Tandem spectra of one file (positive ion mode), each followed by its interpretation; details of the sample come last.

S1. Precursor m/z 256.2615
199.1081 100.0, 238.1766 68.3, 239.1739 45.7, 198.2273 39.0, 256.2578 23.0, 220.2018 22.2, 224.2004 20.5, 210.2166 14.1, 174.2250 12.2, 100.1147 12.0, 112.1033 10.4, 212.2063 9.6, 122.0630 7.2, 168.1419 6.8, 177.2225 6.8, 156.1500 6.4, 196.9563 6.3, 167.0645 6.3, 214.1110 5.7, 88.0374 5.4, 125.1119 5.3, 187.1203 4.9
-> Tentative composition C16H34NO+. A better scan would help confirm this. Some main peaks are unassigned, so the spectrum may be mixed. Observed at 212 s.

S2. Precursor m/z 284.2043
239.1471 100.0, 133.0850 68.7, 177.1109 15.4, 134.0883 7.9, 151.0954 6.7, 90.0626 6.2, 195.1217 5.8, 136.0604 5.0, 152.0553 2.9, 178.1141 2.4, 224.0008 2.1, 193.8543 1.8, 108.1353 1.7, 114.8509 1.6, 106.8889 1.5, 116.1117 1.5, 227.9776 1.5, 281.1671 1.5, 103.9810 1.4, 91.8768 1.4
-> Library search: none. Formula: undetermined. Mass differences fit C2H7N to 239.1471. Observed at 184 s.

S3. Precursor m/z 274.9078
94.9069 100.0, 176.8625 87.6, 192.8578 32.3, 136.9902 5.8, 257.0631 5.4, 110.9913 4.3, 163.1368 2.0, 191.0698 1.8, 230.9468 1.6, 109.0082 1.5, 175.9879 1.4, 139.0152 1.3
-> Reads as inorganic or metal-containing ion. (p = 0.65). Observed at 197 s.

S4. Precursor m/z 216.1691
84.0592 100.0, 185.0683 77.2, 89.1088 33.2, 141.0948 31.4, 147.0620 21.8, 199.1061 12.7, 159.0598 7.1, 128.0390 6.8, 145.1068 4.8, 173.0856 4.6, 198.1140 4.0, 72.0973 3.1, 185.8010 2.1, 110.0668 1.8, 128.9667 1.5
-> The ion is C10H22N3O2+. A better scan would help confirm this. Some main peaks are unassigned, so the spectrum may be mixed. Observed at 216 s.

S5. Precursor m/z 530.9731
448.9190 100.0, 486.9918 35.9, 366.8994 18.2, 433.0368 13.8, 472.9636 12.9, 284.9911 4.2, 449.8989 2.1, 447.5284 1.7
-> Reads as inorganic or metal-containing ion. (p = 0.65). Observed at 191 s.

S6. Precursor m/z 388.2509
133.0851 100.0 (C6H13O3+ (*CCOCCOCCO)), 177.1109 27.6 (C8H17O4+ (*CCOCCOCCOCCO)), 371.2252 15.6 (C16H35O9+), 169.9852 5.2, 327.1992 4.3 (C14H31O8+ (*OCCOCCOCCOCCOCCOCCOCCO)), 160.0340 2.9, 189.1856 2.7, 212.7507 2.4, 223.2191 2.3, 296.6788 2.2, 146.0152 2.2, 375.7513 2.1, 91.0626 2.1, 227.9126 2.0
-> [M+NH4]+ of C16H34O9, probably Octaethylene glycol, OCCOCCOCCOCCOCCOCCOCCOCCO. Likely class: Organooxygen compounds. (p = 0.90). Observed at 186 s.
Candidates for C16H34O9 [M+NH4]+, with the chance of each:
  0.90 Octaethylene glycol, OCCOCCOCCOCCOCCOCCOCCOCCO
  0.10 something else

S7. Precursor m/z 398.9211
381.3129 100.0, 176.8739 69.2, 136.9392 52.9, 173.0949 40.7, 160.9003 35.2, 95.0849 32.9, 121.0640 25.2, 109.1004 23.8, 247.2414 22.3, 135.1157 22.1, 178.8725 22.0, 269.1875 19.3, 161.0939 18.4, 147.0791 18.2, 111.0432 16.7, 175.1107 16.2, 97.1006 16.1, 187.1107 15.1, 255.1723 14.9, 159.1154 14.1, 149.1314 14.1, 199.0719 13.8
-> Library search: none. Formula: undetermined. By mass alone: 159.1154 C12H15+, 149.1314 C11H17+, 135.1157 C10H15+, 121.0640 C8H9O+, 111.0432 C6H7O2+, 109.1004 C8H13+, 97.1006 C7H13+, 95.0849 C7H11+. Observed at 203 s.

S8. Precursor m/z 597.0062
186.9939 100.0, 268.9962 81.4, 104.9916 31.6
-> Likely salt cluster ion: C14H21O14Na8+. (p = 0.94). Observed at 188 s.

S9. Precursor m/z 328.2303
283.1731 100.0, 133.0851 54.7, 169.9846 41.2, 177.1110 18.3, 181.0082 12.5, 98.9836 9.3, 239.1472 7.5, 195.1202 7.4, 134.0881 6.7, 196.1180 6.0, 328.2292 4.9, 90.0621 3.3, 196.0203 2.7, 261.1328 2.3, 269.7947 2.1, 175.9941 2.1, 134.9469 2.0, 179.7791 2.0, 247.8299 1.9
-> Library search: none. Formula: undetermined. Mass differences fit C2H7N to 283.1731. Observed at 185 s.

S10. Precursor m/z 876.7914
577.5521 100.0 (C38H73O3+), 603.5526 82.2 (C36H75O6+), 859.7507 24.7, 579.5211 24.4, 575.5730 15.1 (C39H75O2+), 602.5675 7.4 (C36H76NO5+), 576.5568 7.3, 578.5970 4.8, 551.5426 4.2, 858.7161 4.0, 841.7904 3.2, 605.7089 2.9, 549.5358 1.9, 620.5000 1.6, 631.5712 1.3, 691.6833 1.2, 604.9008 1.1, 621.5987 1.1, 601.6877 1.0, 860.7281 1.0
-> Tentative composition C55H106NO6+. Observed at 183 s.

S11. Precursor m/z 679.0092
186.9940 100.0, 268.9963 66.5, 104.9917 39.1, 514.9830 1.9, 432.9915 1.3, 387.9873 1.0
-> Likely salt cluster ion: C16H24O16Na9+. (p = 0.62). Observed at 189 s.

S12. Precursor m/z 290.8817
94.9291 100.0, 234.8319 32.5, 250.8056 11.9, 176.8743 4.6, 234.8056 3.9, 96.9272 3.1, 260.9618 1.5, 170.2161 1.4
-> Reads as inorganic or metal-containing ion. (p = 0.80). Observed at 201 s.

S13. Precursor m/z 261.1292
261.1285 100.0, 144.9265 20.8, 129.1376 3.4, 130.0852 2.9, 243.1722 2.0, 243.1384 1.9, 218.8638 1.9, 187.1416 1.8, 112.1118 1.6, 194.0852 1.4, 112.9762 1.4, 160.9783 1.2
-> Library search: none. Formula: undetermined. By mass alone: 130.0852 C6H12NO2+, 129.1376 C7H17N2+. Observed at 227 s.

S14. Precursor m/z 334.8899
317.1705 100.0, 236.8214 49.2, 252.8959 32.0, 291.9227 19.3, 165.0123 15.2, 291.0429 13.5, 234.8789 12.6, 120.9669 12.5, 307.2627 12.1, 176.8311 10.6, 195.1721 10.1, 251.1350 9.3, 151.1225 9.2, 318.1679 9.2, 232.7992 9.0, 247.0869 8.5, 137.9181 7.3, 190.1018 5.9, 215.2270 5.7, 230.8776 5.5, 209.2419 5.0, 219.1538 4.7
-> Reads as inorganic or metal-containing ion. A better scan would help confirm this. (p = 0.73). Observed at 206 s.

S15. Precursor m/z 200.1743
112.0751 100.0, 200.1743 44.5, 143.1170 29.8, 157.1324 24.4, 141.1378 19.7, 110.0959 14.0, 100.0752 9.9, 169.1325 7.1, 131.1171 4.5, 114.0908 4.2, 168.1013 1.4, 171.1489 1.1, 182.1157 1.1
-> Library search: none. Candidate ion formulas, none certain: C10H22N3O+, score 0.70. Top candidate: [M+H]+ of C10H21N3O. Assuming C10H22N3O+: main product ions: 169.1325 C9H17N2O+, 157.1324 C8H17N2O+, 143.1170 C7H15N2O+, 141.1378 C8H17N2+, 131.1171 C6H15N2O+, 114.0908 C6H12NO+, 112.0751 C6H10NO+, 110.0959 C7H12N+, 100.0752 C5H10NO+. Observed at 218 s.

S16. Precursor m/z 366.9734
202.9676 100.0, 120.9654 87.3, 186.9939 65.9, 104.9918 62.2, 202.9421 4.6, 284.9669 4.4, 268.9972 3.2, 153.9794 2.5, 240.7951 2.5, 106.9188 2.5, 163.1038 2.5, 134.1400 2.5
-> Likely salt cluster ion: C6H12O10PNa4+. (p = 0.93). Observed at 191 s.

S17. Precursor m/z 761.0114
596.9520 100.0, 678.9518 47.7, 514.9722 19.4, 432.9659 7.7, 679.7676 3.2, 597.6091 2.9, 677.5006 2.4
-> Likely salt cluster ion: C18H27O18Na10+. A better scan would help confirm this. (p = 0.84). Observed at 189 s.

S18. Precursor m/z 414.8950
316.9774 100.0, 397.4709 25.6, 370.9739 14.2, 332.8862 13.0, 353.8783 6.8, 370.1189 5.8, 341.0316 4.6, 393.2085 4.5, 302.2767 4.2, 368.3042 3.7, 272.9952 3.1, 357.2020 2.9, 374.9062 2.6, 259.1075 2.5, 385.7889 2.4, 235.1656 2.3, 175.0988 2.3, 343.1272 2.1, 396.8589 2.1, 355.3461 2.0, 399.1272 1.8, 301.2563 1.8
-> Reads as inorganic or metal-containing ion. A better scan would help confirm this. (p = 0.78). Observed at 203 s.

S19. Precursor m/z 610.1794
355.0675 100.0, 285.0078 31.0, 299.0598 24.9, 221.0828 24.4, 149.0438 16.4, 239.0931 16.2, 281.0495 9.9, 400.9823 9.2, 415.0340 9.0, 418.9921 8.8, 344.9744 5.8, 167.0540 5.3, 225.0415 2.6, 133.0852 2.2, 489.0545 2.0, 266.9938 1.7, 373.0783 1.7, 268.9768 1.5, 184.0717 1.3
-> Reads as siloxane background ion. (p = 0.95). Observed at 213 s.

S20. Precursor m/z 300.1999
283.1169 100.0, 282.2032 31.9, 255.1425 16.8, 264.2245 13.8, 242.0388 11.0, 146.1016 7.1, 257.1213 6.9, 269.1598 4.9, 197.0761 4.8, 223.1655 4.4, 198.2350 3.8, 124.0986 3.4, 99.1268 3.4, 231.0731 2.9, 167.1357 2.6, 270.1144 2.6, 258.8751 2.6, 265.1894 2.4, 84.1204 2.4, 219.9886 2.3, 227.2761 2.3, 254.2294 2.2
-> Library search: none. Formula: undetermined. Mass differences fit HCl to 264.2245, C2H7N to 255.1425. Observed at 227 s.

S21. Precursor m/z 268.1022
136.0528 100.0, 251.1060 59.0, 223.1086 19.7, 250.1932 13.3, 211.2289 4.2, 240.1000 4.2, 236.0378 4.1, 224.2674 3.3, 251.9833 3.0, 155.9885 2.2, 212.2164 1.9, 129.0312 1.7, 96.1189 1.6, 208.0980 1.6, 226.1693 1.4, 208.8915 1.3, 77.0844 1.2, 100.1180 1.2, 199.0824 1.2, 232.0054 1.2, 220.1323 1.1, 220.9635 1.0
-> Tentative composition C10H14N5O4+. A better scan would help confirm this. Observed at 224 s.

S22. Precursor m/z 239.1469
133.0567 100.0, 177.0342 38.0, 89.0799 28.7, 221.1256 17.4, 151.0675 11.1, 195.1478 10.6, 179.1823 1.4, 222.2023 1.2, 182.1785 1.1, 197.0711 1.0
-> The ion is C10H23O6+. A better scan would help confirm this. Some main peaks are unassigned, so the spectrum may be mixed. Observed at 185 s.

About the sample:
Organism: Mus musculus
Study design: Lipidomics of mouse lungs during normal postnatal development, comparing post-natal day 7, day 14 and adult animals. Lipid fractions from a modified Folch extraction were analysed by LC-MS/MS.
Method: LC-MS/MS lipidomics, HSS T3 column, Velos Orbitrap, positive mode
Strain: C57BL/6J
Material: lung
Data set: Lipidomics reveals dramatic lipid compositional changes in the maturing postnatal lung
